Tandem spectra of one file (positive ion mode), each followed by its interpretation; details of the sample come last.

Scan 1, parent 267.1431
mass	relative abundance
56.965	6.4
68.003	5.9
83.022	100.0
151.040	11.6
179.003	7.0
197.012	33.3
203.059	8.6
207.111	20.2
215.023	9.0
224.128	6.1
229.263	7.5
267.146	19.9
Tentative composition C11H23O7+. A better scan would help confirm this. Much of the strong signal is not assigned to this ion. Eluted at 1.7 min.

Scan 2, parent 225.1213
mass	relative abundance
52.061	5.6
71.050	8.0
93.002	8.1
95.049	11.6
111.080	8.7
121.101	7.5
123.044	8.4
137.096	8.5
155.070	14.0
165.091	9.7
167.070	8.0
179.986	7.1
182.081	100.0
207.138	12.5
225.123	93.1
Fragments with one fitting formula: 155.070 C8H11O3+, 111.080 C7H11O+, 71.050 C4H7O+. Formula: undetermined. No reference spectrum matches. Eluted at 1.7 min.

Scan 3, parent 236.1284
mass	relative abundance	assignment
70.066	11.3	C4H8N+
77.018	3.2
166.805	4.3
167.071	49.3	C9H11O3+ loss of C4H7N
195.088	11.4
213.924	7.7
232.925	3.8
236.128	100.0	precursor
Composition C13H18NO3+; not identified further. A better scan would help confirm this. Eluted at 1.7 min.

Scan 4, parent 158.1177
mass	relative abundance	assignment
55.055	12.0	C4H7+
55.935	23.3
56.050	19.8	C3H6N+
69.070	4.4	C5H9+ loss of C3H7NO2
72.938	3.6
78.997	7.1
79.055	4.6	C6H7+ loss of C2H9NO2
81.070	11.7	C6H9+ loss of C2H7NO2
88.969	6.0
90.948	7.7
95.086	87.5	C7H11+ loss of CH5NO2
97.008	29.8
97.065	4.3	C6H9O+ loss of C2H7NO
97.101	44.1	C7H13+ loss of CH3NO2
106.992	37.1
112.112	10.5	C7H14N+ loss of CH2O2
122.097	12.3	C8H12N+ loss of 2 H2O
123.081	16.4	C8H11O+ loss of H2O + NH3
123.946	3.3
125.003	100.0
125.961	5.4
128.951	23.4
135.945	13.8
140.107	87.6	C8H14NO+ loss of H2O
146.961	19.5
148.018	3.4
153.956	7.8
158.118	30.1	precursor
Composition C8H16NO2+; not identified further. Eluted at 1.8 min.

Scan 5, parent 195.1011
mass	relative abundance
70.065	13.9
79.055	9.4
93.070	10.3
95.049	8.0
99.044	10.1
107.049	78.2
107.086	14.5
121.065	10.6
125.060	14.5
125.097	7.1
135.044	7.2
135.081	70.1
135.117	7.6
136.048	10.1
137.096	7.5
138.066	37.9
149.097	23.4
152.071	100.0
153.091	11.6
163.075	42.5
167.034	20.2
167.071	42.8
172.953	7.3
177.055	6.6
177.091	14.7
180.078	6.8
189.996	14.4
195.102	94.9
Neutral losses: C2H4 to 167.071, CH4O to 163.075, CH2O2 to 149.097, C2H4O2 to 135.081. Fragments with one fitting formula: 167.071 C9H11O3+, 153.091 C9H13O2+, 152.071 C8H10NO2+, 138.066 C6H8N3O+, 137.096 C9H13O+, 135.117 C10H15+, 135.081 C9H11O+, 125.097 C8H13O+, 125.060 C7H9O2+, 121.065 C8H9O+, 107.086 C8H11+, 107.049 C7H7O+, 99.044 C5H7O2+, 95.049 C6H7O+, 93.070 C7H9+, 79.055 C6H7+, 70.065 C4H8N+. Formula: undetermined. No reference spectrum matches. Eluted at 2.2 min.

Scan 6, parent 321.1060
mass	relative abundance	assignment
85.040	3.6	C3H5N2O+
107.022	3.5	C3H4N2NaO+
115.037	35.7	C3H8NaO3+
181.085	2.0	C10H13O3+
199.069	30.5	C6H12N2NaO4+
223.096	1.2
229.059	36.5	C10H10N2NaO3+ loss of C3H8O3
304.078	1.2
321.105	100.0	precursor
Likely formula C13H18N2O6 ([M+Na]+, ion C13H18N2NaO6+). Eluted at 2.5 min.

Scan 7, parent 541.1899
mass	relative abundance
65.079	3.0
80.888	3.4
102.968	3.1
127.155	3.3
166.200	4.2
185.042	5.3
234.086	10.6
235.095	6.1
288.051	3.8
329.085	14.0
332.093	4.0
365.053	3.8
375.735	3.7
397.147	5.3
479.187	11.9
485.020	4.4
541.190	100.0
Tentative composition C23H34NaO13+. Eluted at 2.5 min.

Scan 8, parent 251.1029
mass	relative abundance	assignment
59.050	7.3	C3H7O+
105.034	19.0	C7H5O+
149.060	100.0	C9H9O2+
Tentative composition C12H15N2O4+. Eluted at 2.7 min.

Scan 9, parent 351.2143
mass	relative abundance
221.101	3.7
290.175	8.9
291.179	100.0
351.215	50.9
Composition C18H32NaO5+; not identified further. A better scan would help confirm this. Eluted at 3.0 min.

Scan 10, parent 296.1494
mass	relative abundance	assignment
71.086	24.9	C5H11+
95.049	2.0	C6H7O+
99.044	3.4	C5H7O2+
99.081	15.5	C6H11O+
105.034	20.4	C7H5O+
126.055	32.9	C6H8NO2+
127.112	2.3	C8H15O+
149.060	1.8	C9H9O2+
160.120	2.3
174.136	2.0
179.002	2.1
180.005	3.0
191.083	3.2
197.012	16.7
198.016	20.5
202.168	2.1
215.023	9.7
216.026	8.9
229.046	3.3
252.160	5.0	C14H22NO3+ loss of CO2
260.208	2.1
267.054	3.6
268.058	15.3
273.072	2.9
278.140	10.6	C15H20NO4+ loss of H2O
285.066	2.3
286.068	7.0
296.150	100.0	precursor
Tentative composition C15H22NO5+. Eluted at 3.0 min.

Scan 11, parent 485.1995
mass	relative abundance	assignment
85.102	2.9
101.102	3.3
106.936	3.0
118.897	3.7
128.889	3.3
163.113	3.6
168.933	3.4
172.075	4.1
317.084	90.5	C11H18NaO9+
425.215	63.7
438.999	3.6
485.200	100.0	precursor
Tentative composition C21H34NaO11+. Eluted at 3.4 min.

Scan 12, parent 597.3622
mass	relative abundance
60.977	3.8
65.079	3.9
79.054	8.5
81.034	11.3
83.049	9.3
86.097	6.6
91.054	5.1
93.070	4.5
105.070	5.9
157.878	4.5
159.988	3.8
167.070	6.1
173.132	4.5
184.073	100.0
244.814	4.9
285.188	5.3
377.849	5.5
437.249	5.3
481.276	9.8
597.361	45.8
Fragments with one fitting formula: 167.070 C9H11O3+, 105.070 C8H9+, 91.054 C7H7+, 86.097 C5H12N+, 83.049 C5H7O+, 81.034 C5H5O+, 79.054 C6H7+. Formula: undetermined. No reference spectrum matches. Eluted at 3.4 min.

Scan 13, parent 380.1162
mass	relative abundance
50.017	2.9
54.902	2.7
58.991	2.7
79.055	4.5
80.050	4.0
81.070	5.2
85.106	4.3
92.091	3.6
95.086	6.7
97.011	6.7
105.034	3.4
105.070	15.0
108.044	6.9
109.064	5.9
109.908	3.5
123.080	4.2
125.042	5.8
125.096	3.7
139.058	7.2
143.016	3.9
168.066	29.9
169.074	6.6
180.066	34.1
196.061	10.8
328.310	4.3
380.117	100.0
Formula candidates: C18H22NO6S+, score 0.82. Top candidate: [M+H]+ of C18H21NO6S. If C18H22NO6S+: assigned ions: 196.061 C9H10NO4+, 180.066 C9H10NO3+, 168.066 C8H10NO3+, 143.016 C6H7O2S+, 139.058 C8H11S+, 125.096 C8H13O+, 125.042 C7H9S+, 123.080 C8H11O+, 109.064 C7H9O+, 108.044 C6H6NO+, 105.070 C8H9+, 105.034 C7H5O+, 97.011 C5H5S+, 95.086 C7H11+, 81.070 C6H9+, 80.050 C5H6N+, 79.055 C6H7+. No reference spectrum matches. Eluted at 4.0 min.

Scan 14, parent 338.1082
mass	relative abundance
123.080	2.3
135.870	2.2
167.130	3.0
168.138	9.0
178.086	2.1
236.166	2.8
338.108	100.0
Tentative composition C18H18NaO5+. What was isolated is the M+1 isotope of that ion. Eluted at 4.3 min.

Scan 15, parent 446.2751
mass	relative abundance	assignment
57.070	4.2	C4H9+
67.055	3.9
69.034	4.6	C4H5O+
71.086	3.8
84.045	26.1	C4H6NO+
95.086	7.7	C7H11+
99.044	6.8	C5H7O2+
102.055	12.4	C4H8NO2+
109.101	3.2
130.050	100.0	C5H8NO3+
148.060	12.9	C5H10NO4+
183.175	4.8	C12H23O+
218.102	5.5	C9H16NO5+
264.108	15.7	C10H18NO7+
299.223	4.6	C17H31O4+
Tentative composition C22H40NO8+. Eluted at 4.3 min.
Candidates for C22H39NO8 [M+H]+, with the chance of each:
- CCCCCCCCCCCC(=O)OCC(O)COC(=O)C(CCC(=O)O)NC(C)=O: 0.27
- something else: 0.73

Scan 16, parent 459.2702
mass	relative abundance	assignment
57.070	3.9
84.045	33.2	C4H6NO+
95.086	4.1	C7H11+
102.055	31.1	C4H8NO2+
130.050	100.0	C5H8NO3+
148.060	54.3	C5H10NO4+
168.066	23.9	C8H10NO3+
183.175	3.2
196.061	10.5	C9H10NO4+
200.201	4.4	C12H26NO+
213.088	3.7
214.071	31.3	C9H12NO5+
259.093	18.6	C10H15N2O6+
260.077	5.2	C10H14NO7+
277.103	22.8	C10H17N2O7+
312.217	3.8
459.271	5.9	precursor
[M+H]+ of C22H38N2O8; a weak lead is CCCCCCCCCCCC(=O)NC(CCC(=O)NC(CCC(=O)O)C(=O)O)C(=O)O or something close to it. Eluted at 4.4 min.
Candidates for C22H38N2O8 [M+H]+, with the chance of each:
- CCCCCCCCCCCC(=O)NC(CCC(=O)NC(CCC(=O)O)C(=O)O)C(=O)O: 0.56
- CCCCCCCCCCCC(=O)NC(CCC(=O)O)C(=O)OC(=O)CCC(N)C(=O)O: 0.04
- something else: 0.40

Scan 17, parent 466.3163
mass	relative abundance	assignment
95.085	4.2	C7H11+
156.077	3.5
167.059	3.2
168.066	6.2	C8H10NO3+
169.074	3.4
170.081	6.7	C8H12NO3+
182.081	5.4	C9H12NO3+
261.109	3.9
280.191	85.9	C16H26NO3+
294.207	100.0	C17H28NO3+
324.181	83.6	C17H26NO5+
466.318	3.8	precursor
Tentative composition C26H44NO6+. Eluted at 4.4 min.

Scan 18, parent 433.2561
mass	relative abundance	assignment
93.070	5.6	C7H9+
95.049	5.9	C6H7O+
107.085	5.1	C8H11+
123.081	5.0	C8H11O+
125.096	7.7	C8H13O+
131.085	5.1	C10H11+
137.046	24.5
147.118	5.2	C11H15+
149.096	5.2	C10H13O+
157.102	6.3	C12H13+
201.212	4.6
291.156	10.6	C15H24NaO4+
433.256	100.0	precursor
Tentative composition C23H38NaO6+. A better scan would help confirm this. Eluted at 4.5 min.

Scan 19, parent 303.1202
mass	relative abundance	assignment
67.055	2.0	C5H7+
69.070	2.5	C5H9+
71.086	2.1	C5H11+
79.055	2.0	C6H7+
81.070	3.4	C6H9+
91.054	2.0	C7H7+
93.070	2.2	C7H9+
95.086	3.5	C7H11+
99.081	2.0	C6H11O+
107.086	3.7	C8H11+
109.065	1.8	C7H9O+
109.101	3.1	C8H13+
111.080	2.8	C7H11O+
119.085	1.9	C9H11+
121.065	2.5	C8H9O+
121.102	1.8	C9H13+
131.085	2.7	C10H11+
133.101	2.7	C10H13+
135.044	3.5	C8H7O2+
145.102	2.0	C11H13+
149.096	1.8	C10H13O+
163.111	1.8	C11H15O+
177.128	2.0	C12H17O+
191.107	2.8	C12H15O2+
205.123	3.6	C13H17O2+ loss of C2H3NaO3
275.201	4.1
285.186	2.5
303.121	100.0	precursor
Likely formula C15H20O5 ([M+Na]+, ion C15H20NaO5+). Eluted at 4.6 min.

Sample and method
Species: Homo sapiens
Instrument: Q Exactive
Extract: methanol-water (4:1)
Method: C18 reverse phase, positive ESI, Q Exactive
Time: day 18
Clinical group: Staphylococcus aureus device infection
Material: saliva swab
Treatment: bacteriophage therapy with antibiotics
Title: Bacteriophage
MassIVE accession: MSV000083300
